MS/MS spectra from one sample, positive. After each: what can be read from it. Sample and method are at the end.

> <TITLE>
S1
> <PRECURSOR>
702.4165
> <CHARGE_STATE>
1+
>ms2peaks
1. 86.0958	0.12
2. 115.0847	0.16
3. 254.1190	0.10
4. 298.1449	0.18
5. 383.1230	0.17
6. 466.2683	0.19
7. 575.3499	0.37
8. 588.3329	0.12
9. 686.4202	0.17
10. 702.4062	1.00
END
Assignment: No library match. No confident formula. Low-mass fragments fit 86.0958 C5H12N+. Commonly read as 86.0958 (leucine or isoleucine immonium), though other structures fit. RT = 4.0 min

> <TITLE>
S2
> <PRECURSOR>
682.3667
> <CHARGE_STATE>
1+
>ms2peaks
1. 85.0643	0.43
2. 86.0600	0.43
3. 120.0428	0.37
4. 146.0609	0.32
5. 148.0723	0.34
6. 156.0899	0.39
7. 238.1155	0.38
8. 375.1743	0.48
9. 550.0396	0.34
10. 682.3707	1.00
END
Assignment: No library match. No confident formula. Low-mass fragments fit 86.0600 C4H8NO+. RT = 4.0 min

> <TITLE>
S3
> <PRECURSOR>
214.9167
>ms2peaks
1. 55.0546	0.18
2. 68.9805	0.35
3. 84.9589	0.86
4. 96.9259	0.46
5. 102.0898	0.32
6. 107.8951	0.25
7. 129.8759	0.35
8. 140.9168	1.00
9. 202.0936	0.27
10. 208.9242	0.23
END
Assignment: Likely inorganic or metal-containing ion. Confidence 0.65. RT = 4.2 min

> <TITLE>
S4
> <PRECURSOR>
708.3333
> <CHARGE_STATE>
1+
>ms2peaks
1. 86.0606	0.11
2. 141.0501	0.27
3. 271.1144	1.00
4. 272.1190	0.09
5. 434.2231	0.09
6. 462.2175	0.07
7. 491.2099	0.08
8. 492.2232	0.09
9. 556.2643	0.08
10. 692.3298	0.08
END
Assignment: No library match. No confident formula. Low-mass fragments fit 86.0606 C4H8NO+. RT = 4.2 min

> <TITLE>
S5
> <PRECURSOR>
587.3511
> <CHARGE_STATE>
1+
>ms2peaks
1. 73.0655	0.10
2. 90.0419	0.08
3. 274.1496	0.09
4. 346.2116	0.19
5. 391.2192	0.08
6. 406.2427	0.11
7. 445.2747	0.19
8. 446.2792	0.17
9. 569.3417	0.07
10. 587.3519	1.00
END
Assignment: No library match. No confident formula. Precursor loses H2O to 569.3417. Low-mass fragments fit 73.0655 C4H9O+. RT = 4.2 min

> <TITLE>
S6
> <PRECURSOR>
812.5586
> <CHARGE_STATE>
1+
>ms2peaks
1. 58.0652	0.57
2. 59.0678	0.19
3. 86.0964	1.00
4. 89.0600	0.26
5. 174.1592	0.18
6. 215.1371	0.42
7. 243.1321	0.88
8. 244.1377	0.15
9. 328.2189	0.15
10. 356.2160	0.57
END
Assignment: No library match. No confident formula. Low-mass fragments fit 174.1592 C8H20N3O+, 89.0600 C4H9O2+, 86.0964 C5H12N+, 58.0652 C3H8N+. Commonly read as 89.0600 (polyethylene glycol unit), 86.0964 (leucine or isoleucine immonium), though other structures fit. RT = 4.3 min

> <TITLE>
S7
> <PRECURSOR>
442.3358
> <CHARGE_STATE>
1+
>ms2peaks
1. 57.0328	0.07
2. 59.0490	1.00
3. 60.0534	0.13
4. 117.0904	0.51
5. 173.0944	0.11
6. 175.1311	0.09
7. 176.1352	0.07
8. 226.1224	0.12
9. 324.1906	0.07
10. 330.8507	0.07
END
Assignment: Best ion formula, uncertain: C21H48NO8+. This ion alone may not settle the call. Confidence 0.75. RT = 4.3 min.
Peaks: 117.0904 C6H13O2+ | 59.0490 C3H7O+ | 57.0328 C3H5O+

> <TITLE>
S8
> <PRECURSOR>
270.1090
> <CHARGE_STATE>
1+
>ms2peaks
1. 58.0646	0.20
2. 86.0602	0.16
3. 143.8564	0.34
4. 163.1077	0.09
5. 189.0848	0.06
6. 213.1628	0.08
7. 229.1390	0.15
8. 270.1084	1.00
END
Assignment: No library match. No confident formula. Low-mass fragments fit 86.0602 C4H8NO+, 58.0646 C3H8N+. RT = 4.3 min

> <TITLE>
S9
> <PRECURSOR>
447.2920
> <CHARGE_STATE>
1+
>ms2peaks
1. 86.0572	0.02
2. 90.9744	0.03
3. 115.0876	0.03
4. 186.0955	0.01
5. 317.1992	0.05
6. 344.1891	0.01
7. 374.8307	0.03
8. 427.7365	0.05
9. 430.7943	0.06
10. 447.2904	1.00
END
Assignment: The ion is C21H44NaO8+. This ion alone may not settle the call. RT = 4.4 min

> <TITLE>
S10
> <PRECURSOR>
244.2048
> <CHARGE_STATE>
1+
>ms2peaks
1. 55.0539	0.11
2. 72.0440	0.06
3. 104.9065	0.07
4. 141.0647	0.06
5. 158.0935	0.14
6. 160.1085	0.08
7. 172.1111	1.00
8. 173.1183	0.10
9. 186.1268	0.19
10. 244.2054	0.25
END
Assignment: Best ion formula, uncertain: C17H26N+. This scan alone may not settle the call. Confidence 0.90. RT = 4.4 min.
Peaks: 244.2054 C17H26N+ precursor | 186.1268 C13H16N+ (C4H10 lost) | 172.1111 C12H14N+ (C5H12 lost) | 55.0539 C4H7+
Structure candidates, most likely first: CCCCCCCCc1cccc2c1CC=CN2 as [M+H]+ (in silico), p=0.06 | 1-hexyl-2,3,3-trimethylindol-1-ium, CCCCCC[N+]1=C(C)C(C)(C)c2ccccc21 as [M]+, p=0.04 | Phencyclidine, c1ccc(C2(N3CCCCC3)CCCCC2)cc1 as [M+H]+, p=0.04 | 2-methyl-1-octylindole, CCCCCCCCn1c(C)cc2ccccc21 as [M+H]+, p=0.04 | something else, p=0.82

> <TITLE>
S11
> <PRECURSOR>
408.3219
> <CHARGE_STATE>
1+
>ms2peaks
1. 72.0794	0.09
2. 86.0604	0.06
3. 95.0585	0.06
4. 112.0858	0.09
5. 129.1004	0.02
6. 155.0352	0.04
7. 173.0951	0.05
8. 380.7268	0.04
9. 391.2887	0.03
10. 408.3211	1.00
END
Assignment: Best ion formula, uncertain: C23H42N3O3+. This scan alone may not settle the call. RT = 4.4 min

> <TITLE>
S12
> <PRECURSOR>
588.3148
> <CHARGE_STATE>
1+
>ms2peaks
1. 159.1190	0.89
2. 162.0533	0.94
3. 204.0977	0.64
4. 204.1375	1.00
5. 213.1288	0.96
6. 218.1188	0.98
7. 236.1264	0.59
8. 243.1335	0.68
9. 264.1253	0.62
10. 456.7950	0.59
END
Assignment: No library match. No confident formula. RT = 4.5 min

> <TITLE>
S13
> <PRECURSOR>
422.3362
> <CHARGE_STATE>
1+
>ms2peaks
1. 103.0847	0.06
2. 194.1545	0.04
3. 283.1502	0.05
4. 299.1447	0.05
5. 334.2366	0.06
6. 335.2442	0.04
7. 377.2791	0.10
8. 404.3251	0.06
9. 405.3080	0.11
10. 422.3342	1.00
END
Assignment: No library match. No confident formula. Precursor loses NH3 to 405.3080, H2O to 404.3251, C2H7N to 377.2791. RT = 4.5 min

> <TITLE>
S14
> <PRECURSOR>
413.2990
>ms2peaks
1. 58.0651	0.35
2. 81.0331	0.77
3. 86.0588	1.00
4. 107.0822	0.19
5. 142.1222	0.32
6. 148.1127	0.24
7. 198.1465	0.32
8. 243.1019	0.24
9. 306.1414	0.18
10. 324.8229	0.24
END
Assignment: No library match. No confident formula. Low-mass fragments fit 148.1127 C10H14N+, 58.0651 C3H8N+. RT = 4.5 min

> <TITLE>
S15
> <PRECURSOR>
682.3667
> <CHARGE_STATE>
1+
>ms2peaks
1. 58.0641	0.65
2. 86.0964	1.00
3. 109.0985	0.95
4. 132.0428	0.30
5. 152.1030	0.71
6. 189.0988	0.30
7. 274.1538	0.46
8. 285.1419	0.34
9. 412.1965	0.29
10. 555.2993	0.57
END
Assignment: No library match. No confident formula. Low-mass fragments fit 86.0964 C5H12N+, 58.0641 C3H8N+. Commonly read as 86.0964 (leucine or isoleucine immonium), though other structures fit. RT = 4.5 min

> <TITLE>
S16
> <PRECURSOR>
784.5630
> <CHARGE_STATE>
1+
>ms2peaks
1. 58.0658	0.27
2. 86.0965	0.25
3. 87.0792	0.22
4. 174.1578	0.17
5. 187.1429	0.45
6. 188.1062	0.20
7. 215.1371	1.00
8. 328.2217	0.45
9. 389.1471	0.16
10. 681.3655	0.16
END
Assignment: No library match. No confident formula. Low-mass fragments fit 86.0965 C5H12N+, 58.0658 C3H8N+. Commonly read as 86.0965 (leucine or isoleucine immonium), though other structures fit. RT = 4.5 min

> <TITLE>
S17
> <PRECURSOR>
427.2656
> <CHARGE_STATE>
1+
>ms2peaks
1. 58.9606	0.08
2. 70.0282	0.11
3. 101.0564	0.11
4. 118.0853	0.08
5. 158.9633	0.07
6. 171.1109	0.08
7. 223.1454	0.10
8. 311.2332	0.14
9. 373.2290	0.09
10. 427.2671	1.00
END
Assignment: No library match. No confident formula. Low-mass fragments fit 118.0853 C5H12NO2+, 70.0282 C3H4NO+. RT = 4.5 min

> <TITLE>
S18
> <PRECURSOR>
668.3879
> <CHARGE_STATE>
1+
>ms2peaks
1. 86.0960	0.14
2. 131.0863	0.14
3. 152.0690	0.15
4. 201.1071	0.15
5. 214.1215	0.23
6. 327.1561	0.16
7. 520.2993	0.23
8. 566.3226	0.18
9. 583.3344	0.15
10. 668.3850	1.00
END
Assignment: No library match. No confident formula. Low-mass fragments fit 131.0863 C10H11+, 86.0960 C5H12N+. Commonly read as 86.0960 (leucine or isoleucine immonium), though other structures fit. RT = 4.6 min

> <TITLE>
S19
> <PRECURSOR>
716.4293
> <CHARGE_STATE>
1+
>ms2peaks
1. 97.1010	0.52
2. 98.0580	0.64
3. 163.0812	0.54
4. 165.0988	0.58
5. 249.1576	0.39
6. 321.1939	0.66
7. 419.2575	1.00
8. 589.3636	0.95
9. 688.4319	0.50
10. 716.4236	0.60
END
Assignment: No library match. No confident formula. Precursor loses CO to 688.4319. Low-mass fragments fit 97.1010 C7H13+. RT = 4.6 min

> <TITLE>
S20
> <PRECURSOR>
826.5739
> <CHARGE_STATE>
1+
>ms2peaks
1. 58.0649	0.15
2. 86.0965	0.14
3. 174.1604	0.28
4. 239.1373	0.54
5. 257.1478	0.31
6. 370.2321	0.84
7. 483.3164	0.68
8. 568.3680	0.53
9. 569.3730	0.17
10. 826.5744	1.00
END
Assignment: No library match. No confident formula. Low-mass fragments fit 174.1604 C8H20N3O+, 86.0965 C5H12N+, 58.0649 C3H8N+. Commonly read as 86.0965 (leucine or isoleucine immonium), though other structures fit. RT = 4.6 min

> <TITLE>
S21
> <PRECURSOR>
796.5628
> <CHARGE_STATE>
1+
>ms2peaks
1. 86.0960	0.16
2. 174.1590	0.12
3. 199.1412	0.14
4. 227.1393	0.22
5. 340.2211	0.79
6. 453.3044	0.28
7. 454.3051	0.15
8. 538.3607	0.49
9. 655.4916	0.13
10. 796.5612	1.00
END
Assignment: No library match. No confident formula. Low-mass fragments fit 174.1590 C8H20N3O+, 86.0960 C5H12N+. Commonly read as 86.0960 (leucine or isoleucine immonium), though other structures fit. RT = 4.7 min

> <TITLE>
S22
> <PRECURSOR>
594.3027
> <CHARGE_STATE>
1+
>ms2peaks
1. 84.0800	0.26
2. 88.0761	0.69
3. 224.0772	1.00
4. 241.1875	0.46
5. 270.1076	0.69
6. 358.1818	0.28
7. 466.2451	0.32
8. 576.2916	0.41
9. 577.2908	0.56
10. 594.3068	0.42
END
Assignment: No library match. No confident formula. Precursor loses H2O to 576.2916. Low-mass fragments fit 88.0761 C4H10NO+, 84.0800 C5H10N+. Commonly read as 84.0800 (lysine or pipecolate immonium), though other structures fit. RT = 4.7 min

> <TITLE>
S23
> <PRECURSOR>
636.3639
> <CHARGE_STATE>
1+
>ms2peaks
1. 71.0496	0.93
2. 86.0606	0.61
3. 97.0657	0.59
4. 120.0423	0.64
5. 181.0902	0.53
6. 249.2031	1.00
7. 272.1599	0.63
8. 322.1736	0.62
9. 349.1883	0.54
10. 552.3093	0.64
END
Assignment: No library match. No confident formula. Low-mass fragments fit 97.0657 C6H9O+, 86.0606 C4H8NO+, 71.0496 C4H7O+. RT = 4.7 min

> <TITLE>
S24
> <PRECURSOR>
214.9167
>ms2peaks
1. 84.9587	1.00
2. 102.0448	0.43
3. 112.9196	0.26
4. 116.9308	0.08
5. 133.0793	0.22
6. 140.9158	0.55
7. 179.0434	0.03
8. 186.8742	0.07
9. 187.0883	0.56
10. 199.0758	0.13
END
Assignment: The ion is C3H2Cl2N2O3P+. This scan alone may not settle the call. Some main peaks are unassigned, so the spectrum may be mixed. RT = 4.9 min

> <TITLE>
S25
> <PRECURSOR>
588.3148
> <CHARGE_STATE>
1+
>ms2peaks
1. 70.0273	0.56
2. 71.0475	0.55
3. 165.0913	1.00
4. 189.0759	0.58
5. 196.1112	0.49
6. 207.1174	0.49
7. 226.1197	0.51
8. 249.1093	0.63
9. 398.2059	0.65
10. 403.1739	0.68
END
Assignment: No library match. No confident formula. RT = 4.9 min

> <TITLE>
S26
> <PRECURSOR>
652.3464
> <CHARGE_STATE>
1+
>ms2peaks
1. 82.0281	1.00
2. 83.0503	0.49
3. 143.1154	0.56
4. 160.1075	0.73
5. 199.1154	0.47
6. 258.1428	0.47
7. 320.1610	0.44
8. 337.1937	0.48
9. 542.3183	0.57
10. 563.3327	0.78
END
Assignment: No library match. No confident formula. Low-mass fragments fit 160.1075 C6H14N3O2+, 82.0281 C4H4NO+. RT = 4.9 min

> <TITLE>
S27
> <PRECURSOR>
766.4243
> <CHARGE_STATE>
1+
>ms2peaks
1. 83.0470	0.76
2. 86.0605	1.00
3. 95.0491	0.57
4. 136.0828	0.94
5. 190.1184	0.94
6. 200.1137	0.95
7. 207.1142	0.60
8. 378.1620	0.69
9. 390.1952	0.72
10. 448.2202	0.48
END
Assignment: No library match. No confident formula. Low-mass fragments fit 86.0605 C4H8NO+. RT = 4.9 min

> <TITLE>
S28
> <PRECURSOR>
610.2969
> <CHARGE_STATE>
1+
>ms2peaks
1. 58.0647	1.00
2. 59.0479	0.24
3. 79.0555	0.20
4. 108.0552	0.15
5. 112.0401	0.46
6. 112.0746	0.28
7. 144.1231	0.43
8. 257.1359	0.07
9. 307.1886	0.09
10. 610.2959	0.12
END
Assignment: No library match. No confident formula. Low-mass fragments fit 112.0401 C5H6NO2+, 108.0552 C5H6N3+, 58.0647 C3H8N+. RT = 4.9 min

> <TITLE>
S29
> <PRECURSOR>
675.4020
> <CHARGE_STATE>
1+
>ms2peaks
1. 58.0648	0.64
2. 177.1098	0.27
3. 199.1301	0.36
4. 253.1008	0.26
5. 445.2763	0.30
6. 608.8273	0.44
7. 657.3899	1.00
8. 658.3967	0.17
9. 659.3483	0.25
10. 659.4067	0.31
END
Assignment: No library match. No confident formula. Precursor loses H2O to 657.3899. Low-mass fragments fit 58.0648 C3H8N+. RT = 5.0 min

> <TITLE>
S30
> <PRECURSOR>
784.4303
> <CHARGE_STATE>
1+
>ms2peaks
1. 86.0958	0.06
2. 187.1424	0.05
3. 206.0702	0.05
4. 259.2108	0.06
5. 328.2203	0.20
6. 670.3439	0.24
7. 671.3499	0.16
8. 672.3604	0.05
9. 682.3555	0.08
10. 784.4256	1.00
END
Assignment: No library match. No confident formula. Low-mass fragments fit 86.0958 C5H12N+. Commonly read as 86.0958 (leucine or isoleucine immonium), though other structures fit. RT = 5.0 min

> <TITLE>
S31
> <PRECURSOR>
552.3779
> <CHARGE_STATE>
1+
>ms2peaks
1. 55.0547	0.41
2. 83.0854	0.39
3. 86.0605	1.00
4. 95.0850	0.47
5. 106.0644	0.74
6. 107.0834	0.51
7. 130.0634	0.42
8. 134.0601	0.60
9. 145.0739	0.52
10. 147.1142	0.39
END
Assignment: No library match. No confident formula. Low-mass fragments fit 106.0644 C7H8N+, 95.0850 C7H11+, 86.0605 C4H8NO+, 83.0854 C6H11+, 55.0547 C4H7+. RT = 5.1 min

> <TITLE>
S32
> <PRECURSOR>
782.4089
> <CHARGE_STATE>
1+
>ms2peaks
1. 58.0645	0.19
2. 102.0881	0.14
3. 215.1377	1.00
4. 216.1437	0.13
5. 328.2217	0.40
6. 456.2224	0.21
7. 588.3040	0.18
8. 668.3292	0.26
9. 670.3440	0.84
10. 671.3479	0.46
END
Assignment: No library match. No confident formula. Low-mass fragments fit 58.0645 C3H8N+. RT = 5.1 min

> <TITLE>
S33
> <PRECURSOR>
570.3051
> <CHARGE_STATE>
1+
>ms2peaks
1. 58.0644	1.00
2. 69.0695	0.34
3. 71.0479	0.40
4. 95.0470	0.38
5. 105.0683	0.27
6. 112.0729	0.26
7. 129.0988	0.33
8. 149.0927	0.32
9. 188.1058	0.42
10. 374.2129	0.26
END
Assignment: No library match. No confident formula. Low-mass fragments fit 69.0695 C5H9+, 58.0644 C3H8N+. RT = 5.3 min

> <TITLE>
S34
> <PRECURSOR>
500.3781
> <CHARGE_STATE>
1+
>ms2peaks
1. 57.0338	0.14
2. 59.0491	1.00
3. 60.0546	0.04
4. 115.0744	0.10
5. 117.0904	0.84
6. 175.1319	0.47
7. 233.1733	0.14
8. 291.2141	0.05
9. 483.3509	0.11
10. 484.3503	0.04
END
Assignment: Likely PPG (8), CC(O)COC(C)COC(C)COC(C)COC(C)COC(C)COC(C)COC(C)CO (C24H50O9, [M+NH4]+). Class: Organooxygen compounds. Confidence 0.71. RT = 5.3 min.
Peaks: 483.3509 C24H51O9+ (NH3 lost) | 233.1733 C12H25O4+ | 175.1319 C9H19O3+ | 117.0904 C6H13O2+ | 115.0744 C6H11O2+ | 59.0491 C3H7O+ | 57.0338 C3H5O+
Structure candidates for C24H50O9 [M+NH4]+, most likely first: PPG (8), CC(O)COC(C)COC(C)COC(C)COC(C)COC(C)COC(C)COC(C)CO, p=0.71 | CC(O)COC(C)COC(C)COC(C)COCC(C)OCC(C)OCC(C)OCC(C)O, p=0.06 | something else, p=0.23

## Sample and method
The study covers: Tolypocladium inflatum, Tolypocladium geodes, Tolypocladium cylindrosporum, Tolypocladium tundrense
MS platform: 6545 Q-TOF LC/MS
Preparation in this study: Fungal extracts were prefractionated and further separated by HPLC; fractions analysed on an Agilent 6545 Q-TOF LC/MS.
Dataset: Dataset Creation from GNPS Molcular Networking
Accession: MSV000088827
